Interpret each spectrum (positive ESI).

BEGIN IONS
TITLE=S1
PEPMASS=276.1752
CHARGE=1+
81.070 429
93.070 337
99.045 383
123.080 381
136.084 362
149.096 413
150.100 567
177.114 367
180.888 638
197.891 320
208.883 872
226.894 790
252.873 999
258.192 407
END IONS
Best ion formula, uncertain: C20H22N+. This spectrum alone may not be enough to confirm it. Some main peaks are unassigned, so the spectrum may be mixed. tR 3.8 min.

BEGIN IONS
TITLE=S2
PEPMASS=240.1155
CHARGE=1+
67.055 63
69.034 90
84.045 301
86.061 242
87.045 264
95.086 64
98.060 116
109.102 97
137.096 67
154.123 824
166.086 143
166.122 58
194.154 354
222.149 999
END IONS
By mass alone: 109.102 C8H13+, 95.086 C7H11+, 86.061 C4H8NO+, 84.045 C4H6NO+, 69.034 C4H5O+, 67.055 C5H7+. tR 3.8 min.

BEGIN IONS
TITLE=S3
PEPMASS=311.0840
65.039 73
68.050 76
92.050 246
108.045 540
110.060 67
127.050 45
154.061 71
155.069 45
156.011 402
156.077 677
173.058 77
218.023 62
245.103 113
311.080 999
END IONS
[M+H]+ of C12H14N4O4S; probably Sulfadimethoxine, COc1cc(NS(=O)(=O)c2ccc(N)cc2)nc(OC)n1 or a near isomer. tR 3.8 min.
Candidates for C12H14N4O4S [M+H]+, with the chance of each: Sulfadimethoxine, COc1cc(NS(=O)(=O)c2ccc(N)cc2)nc(OC)n1: 37%; Sulfadoxine, COc1ncnc(NS(=O)(=O)c2ccc(N)cc2)c1OC: 11%; sulphamoprine, COc1cc(OC)nc(NS(=O)(=O)c2ccc(N)cc2)n1: 4%; none of these: 48%
Annotated peaks: 65.039 = C5H5+; 68.050 = C4H6N+; 92.050 = C6H6N+; 108.045 = C6H6NO+; 110.060 = C6H8NO+; 127.050 = C5H7N2O2+; 154.061 = C6H8N3O2+; 156.011 = C6H6NO2S+; 156.077 = C6H10N3O2+; 173.058 = C9H7N3O+•; 218.023 = C6H8N3O4S+ (C6H7N lost); 245.103 = C12H13N4O2+ (H2O2S lost); 311.080 = C12H15N4O4S+ precursor

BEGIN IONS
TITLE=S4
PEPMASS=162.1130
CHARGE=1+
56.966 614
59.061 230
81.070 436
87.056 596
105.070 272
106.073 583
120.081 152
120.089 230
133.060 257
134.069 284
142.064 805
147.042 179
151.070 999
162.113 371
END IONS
Best ion formula, uncertain: C7H16NO3+. Some main peaks are unassigned, so the spectrum may be mixed. tR 3.3 min.

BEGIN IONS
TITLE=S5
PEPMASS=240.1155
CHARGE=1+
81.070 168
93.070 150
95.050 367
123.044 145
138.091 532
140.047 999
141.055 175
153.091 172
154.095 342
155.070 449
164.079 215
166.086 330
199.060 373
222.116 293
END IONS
By mass alone: 93.070 C7H9+, 81.070 C6H9+. tR 3.2 min.

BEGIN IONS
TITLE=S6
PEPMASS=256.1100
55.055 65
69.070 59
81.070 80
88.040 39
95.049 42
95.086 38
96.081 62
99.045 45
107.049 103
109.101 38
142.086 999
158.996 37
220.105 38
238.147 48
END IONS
C13H19ClNO2+; most likely C13H18ClNO2 as [M+H]+. No structure assigned. A better scan would help confirm this. tR 3.2 min.
Candidates for C13H18ClNO2 [M+H]+, with the chance of each: hydroxybupropion, CC(NC(C)(C)CO)C(=O)c1cccc(Cl)c1: 10%; Radafaxine, CC1NC(C)(C)COC1(O)c1cccc(Cl)c1: 9%; none of these: 81%
Annotated peaks: 55.055 = C4H7+; 69.070 = C5H9+; 81.070 = C6H9+; 95.049 = C6H7O+; 96.081 = C6H10N+; 99.045 = C5H7O2+; 107.049 = C7H7O+; 142.086 = C7H12NO2+

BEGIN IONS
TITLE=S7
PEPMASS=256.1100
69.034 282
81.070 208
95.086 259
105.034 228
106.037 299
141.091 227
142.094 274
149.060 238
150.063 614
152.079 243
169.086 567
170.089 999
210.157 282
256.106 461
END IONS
By mass alone: 95.086 C7H11+, 81.070 C6H9+, 69.034 C4H5O+. tR 3.8 min.

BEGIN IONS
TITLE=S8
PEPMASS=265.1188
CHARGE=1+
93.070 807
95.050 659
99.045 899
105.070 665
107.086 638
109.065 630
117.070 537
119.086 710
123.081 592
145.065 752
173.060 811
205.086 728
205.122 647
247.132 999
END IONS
Best ion formula, uncertain: C13H17N2O4+. tR 3.6 min.
Annotated peaks: 93.070 = C7H9+; 95.050 = C6H7O+; 99.045 = C5H7O2+; 105.070 = C8H9+; 107.086 = C8H11+; 109.065 = C7H9O+; 117.070 = C9H9+; 119.086 = C9H11+; 123.081 = C8H11O+; 145.065 = C10H9O+; 173.060 = C11H9O2+ (C2H8N2O2 lost); 205.086 = C12H13O3+ (CH4N2O lost)

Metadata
Source given for the study: chemicals
Acquired on: Q Exactive Plus
Sample: dose: 0.00001 uM; time: 10080 min; setting: Metal surface; material: cyclobenzaprine
Project: Swabbing Project Massive Documents data
